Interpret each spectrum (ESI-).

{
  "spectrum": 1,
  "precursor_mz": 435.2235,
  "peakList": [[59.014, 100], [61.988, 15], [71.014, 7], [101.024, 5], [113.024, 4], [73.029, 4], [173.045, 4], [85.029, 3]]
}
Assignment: Low-mass fragments fit 71.014 C3H3O2-, 59.014 C2H3O2-. Collision energy 27.5.

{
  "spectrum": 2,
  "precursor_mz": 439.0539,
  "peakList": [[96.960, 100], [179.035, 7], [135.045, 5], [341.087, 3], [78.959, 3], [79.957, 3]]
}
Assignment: Tentative formulas, best first: C20H15N4O4S2- 0.34. Collision energy 27.5.

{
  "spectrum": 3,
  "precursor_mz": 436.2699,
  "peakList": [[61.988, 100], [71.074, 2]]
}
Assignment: Best ion formula, uncertain: C24H38NO6-. Collision energy 27.5.

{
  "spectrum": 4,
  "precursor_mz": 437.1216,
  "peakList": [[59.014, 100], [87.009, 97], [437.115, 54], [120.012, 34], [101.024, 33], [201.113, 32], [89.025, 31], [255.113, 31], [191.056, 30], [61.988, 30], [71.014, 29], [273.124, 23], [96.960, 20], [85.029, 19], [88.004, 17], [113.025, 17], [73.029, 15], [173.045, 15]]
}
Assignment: Low-mass fragments fit 113.025 C5H5O3-, 101.024 C4H5O3-, 89.025 C3H5O3-, 87.009 C3H3O3-, 85.029 C4H5O2-, 73.029 C3H5O2-, 71.014 C3H3O2-, 59.014 C2H3O2-. Collision energy 27.5.

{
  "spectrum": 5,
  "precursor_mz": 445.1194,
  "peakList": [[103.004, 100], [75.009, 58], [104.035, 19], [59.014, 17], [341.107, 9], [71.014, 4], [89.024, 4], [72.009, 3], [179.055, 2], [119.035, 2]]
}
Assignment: Tentative formulas, best first: C28H17N2O4- 0.68; C20H21N4O6S- 0.32. The first would be C28H18N2O4 as [M-H]-. If C28H17N2O4-: main product ions: 103.004 C3H3O4-, 75.009 C2H3O3-, 71.014 C3H3O2-, 59.014 C2H3O2-. Collision energy 27.5.

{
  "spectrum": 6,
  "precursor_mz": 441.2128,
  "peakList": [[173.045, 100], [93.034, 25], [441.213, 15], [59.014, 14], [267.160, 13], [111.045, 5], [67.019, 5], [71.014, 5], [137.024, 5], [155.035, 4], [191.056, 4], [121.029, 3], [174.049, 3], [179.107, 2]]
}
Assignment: C22H33O9-; most likely C22H34O9 as [M-H]-. No structure assigned. Collision energy 27.5.
Peaks:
59.014 C2H3O2-
67.019 C4H3O-
71.014 C3H3O2-
93.034 C6H5O-
111.045 C6H7O2-
137.024 C7H5O3-
155.035 C7H7O4-
173.045 C7H9O5-
441.213 C22H33O9- (precursor)

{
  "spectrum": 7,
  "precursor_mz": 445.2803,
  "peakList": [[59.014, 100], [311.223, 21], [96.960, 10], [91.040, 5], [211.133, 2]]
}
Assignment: Best ion formula, uncertain: C23H41O8-. Collision energy 27.5.
Peaks:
59.014 C2H3O2-
91.040 C3H7O3-
311.223 C18H31O4- (loss of C5H10O4)

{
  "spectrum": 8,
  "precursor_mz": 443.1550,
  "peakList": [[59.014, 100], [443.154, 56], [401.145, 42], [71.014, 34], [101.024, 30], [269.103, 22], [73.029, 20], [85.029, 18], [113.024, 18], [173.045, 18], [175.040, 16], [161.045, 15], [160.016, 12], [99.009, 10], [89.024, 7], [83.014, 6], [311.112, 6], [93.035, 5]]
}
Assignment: Neutral losses: C2H2O to 401.145. Low-mass fragments fit 113.024 C5H5O3-, 101.024 C4H5O3-, 99.009 C4H3O3-, 93.035 C6H5O-, 89.024 C3H5O3-, 85.029 C4H5O2-, 83.014 C4H3O2-, 73.029 C3H5O2-, 71.014 C3H3O2-, 59.014 C2H3O2-. Collision energy 27.5.

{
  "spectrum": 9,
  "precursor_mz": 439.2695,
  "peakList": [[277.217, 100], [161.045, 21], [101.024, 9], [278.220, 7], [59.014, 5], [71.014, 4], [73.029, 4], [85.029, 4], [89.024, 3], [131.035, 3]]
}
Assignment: Composition C24H39O7-; not identified further. Collision energy 27.5.

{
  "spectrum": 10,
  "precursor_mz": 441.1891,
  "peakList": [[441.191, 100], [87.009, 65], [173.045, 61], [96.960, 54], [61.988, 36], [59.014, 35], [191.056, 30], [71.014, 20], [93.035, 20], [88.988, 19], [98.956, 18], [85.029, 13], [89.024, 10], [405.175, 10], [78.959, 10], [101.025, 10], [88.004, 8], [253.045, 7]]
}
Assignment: Low-mass fragments fit 101.025 C4H5O3-, 93.035 C6H5O-, 89.024 C3H5O3-, 87.009 C3H3O3-, 85.029 C4H5O2-, 71.014 C3H3O2-, 59.014 C2H3O2-. Collision energy 27.5.

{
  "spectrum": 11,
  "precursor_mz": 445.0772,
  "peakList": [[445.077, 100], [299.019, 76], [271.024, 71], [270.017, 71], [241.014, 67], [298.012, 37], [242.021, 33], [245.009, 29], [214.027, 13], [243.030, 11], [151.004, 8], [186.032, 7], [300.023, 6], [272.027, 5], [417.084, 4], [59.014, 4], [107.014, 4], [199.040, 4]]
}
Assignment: C21H17O11-; most likely C21H18O11 as [M-H]-. No structure assigned. Collision energy 27.5.

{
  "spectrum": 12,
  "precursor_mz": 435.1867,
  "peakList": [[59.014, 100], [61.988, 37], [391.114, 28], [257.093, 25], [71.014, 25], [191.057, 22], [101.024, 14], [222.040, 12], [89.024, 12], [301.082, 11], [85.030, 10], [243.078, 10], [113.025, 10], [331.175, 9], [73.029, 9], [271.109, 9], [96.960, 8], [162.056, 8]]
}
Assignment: Low-mass fragments fit 113.025 C5H5O3-, 101.024 C4H5O3-, 89.024 C3H5O3-, 85.030 C4H5O2-, 73.029 C3H5O2-, 71.014 C3H3O2-, 59.014 C2H3O2-. Collision energy 27.5.

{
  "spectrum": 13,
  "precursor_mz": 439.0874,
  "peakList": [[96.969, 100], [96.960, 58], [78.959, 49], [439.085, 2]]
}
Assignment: Tentative formulas, best first: C13H28O10PS2- 0.08. Collision energy 27.5.

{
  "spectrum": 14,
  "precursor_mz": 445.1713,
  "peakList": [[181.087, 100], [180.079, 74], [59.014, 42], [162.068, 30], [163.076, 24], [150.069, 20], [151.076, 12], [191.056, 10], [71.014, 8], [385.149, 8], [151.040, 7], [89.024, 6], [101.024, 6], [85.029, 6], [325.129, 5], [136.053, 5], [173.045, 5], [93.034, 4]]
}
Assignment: C20H29O11-; most likely C18H26O9 as [M+CH3COO]-. No structure assigned. Collision energy 27.5.
Peaks:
59.014 C2H3O2-
71.014 C3H3O2-
85.029 C4H5O2-
89.024 C3H5O3-
93.034 C6H5O-
101.024 C4H5O3-
150.069 C9H10O2-•
151.040 C8H7O3-
151.076 C9H11O2-
162.068 C10H10O2-•
163.076 C10H11O2-
173.045 C7H9O5-
180.079 C10H12O3-•
181.087 C10H13O3-
191.056 C7H11O6-

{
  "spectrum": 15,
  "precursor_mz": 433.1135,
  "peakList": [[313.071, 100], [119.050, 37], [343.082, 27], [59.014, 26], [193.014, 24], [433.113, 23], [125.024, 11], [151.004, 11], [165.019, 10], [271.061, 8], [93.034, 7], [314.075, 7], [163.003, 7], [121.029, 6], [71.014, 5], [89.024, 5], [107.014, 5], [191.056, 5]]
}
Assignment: Composition C21H21O10-; not identified further. Collision energy 27.5.

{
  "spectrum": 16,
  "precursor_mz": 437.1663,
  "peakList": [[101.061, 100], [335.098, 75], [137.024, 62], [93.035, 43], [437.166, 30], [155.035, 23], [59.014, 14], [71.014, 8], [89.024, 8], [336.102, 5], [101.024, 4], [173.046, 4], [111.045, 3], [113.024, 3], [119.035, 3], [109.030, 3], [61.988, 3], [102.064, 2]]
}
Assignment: Best ion formula, uncertain: C18H29O12-. Collision energy 27.5.
Peaks:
59.014 C2H3O2-
71.014 C3H3O2-
89.024 C3H5O3-
93.035 C6H5O-
101.024 C4H5O3-
101.061 C5H9O2-
137.024 C7H5O3-
155.035 C7H7O4-
173.046 C7H9O5-
437.166 C18H29O12- (precursor)

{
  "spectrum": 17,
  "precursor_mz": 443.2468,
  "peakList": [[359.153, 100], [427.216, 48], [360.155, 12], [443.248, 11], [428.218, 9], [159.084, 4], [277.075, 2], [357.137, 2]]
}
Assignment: Tentative formulas, best first: C26H36ClN2O2- 0.12. Collision energy 27.5.

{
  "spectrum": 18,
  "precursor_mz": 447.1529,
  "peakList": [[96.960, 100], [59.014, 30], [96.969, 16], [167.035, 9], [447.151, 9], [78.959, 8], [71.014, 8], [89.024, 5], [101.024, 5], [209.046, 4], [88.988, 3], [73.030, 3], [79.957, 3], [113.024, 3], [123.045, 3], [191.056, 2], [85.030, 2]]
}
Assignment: Low-mass fragments fit 89.024 C3H5O3-, 71.014 C3H3O2-, 59.014 C2H3O2-. Collision energy 27.5.

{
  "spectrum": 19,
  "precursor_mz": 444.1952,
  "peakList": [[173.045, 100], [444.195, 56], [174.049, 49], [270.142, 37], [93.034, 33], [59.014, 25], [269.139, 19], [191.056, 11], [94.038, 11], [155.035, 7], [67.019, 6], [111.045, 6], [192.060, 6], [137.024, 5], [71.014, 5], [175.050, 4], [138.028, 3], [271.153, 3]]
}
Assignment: Low-mass fragments fit 137.024 C7H5O3-, 111.045 C6H7O2-, 93.034 C6H5O-, 67.019 C4H3O-, 59.014 C2H3O2-. Collision energy 27.5.

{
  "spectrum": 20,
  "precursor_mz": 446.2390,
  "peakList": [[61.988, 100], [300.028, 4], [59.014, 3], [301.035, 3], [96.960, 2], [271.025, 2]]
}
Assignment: Tentative formulas, best first: C21H36NO9- 0.45. Collision energy 27.5.

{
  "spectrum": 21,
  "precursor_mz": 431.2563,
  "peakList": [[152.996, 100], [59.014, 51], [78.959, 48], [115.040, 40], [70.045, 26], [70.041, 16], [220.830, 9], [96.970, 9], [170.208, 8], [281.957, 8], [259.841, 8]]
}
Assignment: Best ion formula, uncertain: C22H40O6P-. Collision energy 27.5.
Peaks:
59.014 C2H3O2-
78.959 O3P-
96.970 H2O4P-
115.040 C5H7O3-
152.996 C3H6O5P-

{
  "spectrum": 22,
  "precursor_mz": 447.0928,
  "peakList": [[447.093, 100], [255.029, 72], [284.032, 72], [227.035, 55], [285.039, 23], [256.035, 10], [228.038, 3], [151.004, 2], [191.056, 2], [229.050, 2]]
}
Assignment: Likely Kaempferol-3-O-glucoside, O=c1c(OC2OC(CO)C(O)C(O)C2O)c(-c2ccc(O)cc2)oc2cc(O)cc(O)c12 or a close isomer (C21H20O11, [M-H]-). Collision energy 27.5.

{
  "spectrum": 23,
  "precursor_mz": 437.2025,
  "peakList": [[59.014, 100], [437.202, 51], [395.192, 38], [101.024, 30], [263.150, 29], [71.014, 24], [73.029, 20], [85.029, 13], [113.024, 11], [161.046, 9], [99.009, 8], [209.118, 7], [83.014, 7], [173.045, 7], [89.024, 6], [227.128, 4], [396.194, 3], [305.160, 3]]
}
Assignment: C19H33O11-; most likely C19H34O11 as [M-H]-. No structure assigned. Likely class: Fatty Acyls. Collision energy 27.5.
Peaks:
59.014 C2H3O2-
71.014 C3H3O2-
73.029 C3H5O2-
83.014 C4H3O2-
85.029 C4H5O2-
89.024 C3H5O3-
99.009 C4H3O3-
101.024 C4H5O3-
113.024 C5H5O3-
161.046 C6H9O5-
173.045 C7H9O5-
209.118 C12H17O3-
263.150 C12H23O6- (loss of C7H10O5)
437.202 C19H33O11- (precursor)

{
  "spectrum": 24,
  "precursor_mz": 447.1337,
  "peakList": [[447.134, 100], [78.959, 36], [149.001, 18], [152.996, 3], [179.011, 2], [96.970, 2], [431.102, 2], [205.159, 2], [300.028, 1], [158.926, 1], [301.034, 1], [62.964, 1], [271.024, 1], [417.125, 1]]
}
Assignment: Best ion formula, uncertain: C19H29O8P2-. Collision energy 27.5.
Chance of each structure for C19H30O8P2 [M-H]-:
CC(C)(C)c1ccc(OP2(=O)OCC3(COP(=O)(O)OC3)CO2)c(C(C)(C)C)c1 47%
none of these 53%
Peaks:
78.959 O3P-
96.970 H2O4P-
149.001 C4H6O4P-
152.996 C3H6O5P-
179.011 C5H8O5P-
447.134 C19H29O8P2- (precursor)

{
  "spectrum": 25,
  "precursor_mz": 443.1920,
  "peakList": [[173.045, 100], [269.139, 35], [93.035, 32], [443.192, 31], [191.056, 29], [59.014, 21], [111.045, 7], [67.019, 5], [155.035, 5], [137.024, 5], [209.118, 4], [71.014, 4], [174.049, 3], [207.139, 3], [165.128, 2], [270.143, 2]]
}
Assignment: Best ion formula, uncertain: C21H31O10-. Collision energy 27.5.
Peaks:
59.014 C2H3O2-
67.019 C4H3O-
71.014 C3H3O2-
93.035 C6H5O-
111.045 C6H7O2-
137.024 C7H5O3-
155.035 C7H7O4-
173.045 C7H9O5-
191.056 C7H11O6-
209.118 C12H17O3-
269.139 C14H21O5- (loss of C7H10O5)
443.192 C21H31O10- (precursor)

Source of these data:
Species named by the depositors: Calystegia hederacea
Instrument: Q Exactive
Title: Reference metabolome of Calystegia hederacea, several tissues, redundant spectra removed
